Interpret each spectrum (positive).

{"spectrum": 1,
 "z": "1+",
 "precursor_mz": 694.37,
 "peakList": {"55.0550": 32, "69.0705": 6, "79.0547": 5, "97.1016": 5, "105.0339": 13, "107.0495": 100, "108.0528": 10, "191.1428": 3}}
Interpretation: Low-mass fragments fit 107.0495 C7H7O+, 79.0547 C6H7+. RT = 7.1 min

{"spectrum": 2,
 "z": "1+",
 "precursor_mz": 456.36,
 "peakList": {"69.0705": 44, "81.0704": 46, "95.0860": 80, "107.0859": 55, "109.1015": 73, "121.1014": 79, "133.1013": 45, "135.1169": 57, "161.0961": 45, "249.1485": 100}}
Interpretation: Low-mass fragments fit 109.1015 C8H13+, 107.0859 C8H11+, 95.0860 C7H11+, 81.0704 C6H9+. RT = 7.2 min

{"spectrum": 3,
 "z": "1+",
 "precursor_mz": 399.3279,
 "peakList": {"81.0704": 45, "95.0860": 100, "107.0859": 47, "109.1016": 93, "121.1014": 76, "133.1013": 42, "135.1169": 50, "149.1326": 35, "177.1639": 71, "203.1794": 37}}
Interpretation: Low-mass fragments fit 149.1326 C11H17+, 109.1016 C8H13+, 107.0859 C8H11+, 95.0860 C7H11+, 81.0704 C6H9+. RT = 7.2 min

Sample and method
Organism or sample type: Euphorbiaceae
MS platform: Q-Exactive Plus
Preparation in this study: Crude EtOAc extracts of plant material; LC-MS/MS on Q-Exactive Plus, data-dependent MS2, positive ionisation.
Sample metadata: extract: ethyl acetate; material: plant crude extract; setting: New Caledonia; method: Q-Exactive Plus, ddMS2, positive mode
Dataset: New Caledonian Euphorbiaceae part2
